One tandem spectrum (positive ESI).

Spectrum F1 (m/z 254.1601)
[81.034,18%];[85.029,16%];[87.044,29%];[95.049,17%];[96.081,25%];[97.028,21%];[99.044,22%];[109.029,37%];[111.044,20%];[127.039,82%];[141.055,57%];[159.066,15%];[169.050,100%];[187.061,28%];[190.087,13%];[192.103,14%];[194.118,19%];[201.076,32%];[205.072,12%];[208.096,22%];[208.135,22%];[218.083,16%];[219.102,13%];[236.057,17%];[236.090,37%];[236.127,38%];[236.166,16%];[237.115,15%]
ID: Ion formula C10H24NO6+; adduct and structure open. A better scan would help confirm this. Retention 65 s.
Peak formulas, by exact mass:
  81.034 C5H5O+ loss of C5H19NO5
  85.029 C4H5O2+ loss of C6H19NO4
  87.044 C4H7O2+ loss of C6H17NO4
  95.049 C6H7O+ loss of C4H17NO5
  97.028 C5H5O2+ loss of C5H19NO4
  99.044 C5H7O2+ loss of C5H17NO4
  109.029 C6H5O2+ loss of C4H19NO4
  111.044 C6H7O2+ loss of C4H17NO4
  127.039 C6H7O3+ loss of C4H17NO3
  141.055 C7H9O3+ loss of C3H15NO3
  159.066 C7H11O4+ loss of C3H13NO2

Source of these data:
Source given for the study: environmental samples
MS platform: Q Exactive
Study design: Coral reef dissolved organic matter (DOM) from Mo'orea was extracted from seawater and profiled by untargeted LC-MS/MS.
Method: Q Exactive LC-MS/MS, PPL extract
Setting: coral reef, Mo'orea
Material: seawater DOM (PPL extract)
Title: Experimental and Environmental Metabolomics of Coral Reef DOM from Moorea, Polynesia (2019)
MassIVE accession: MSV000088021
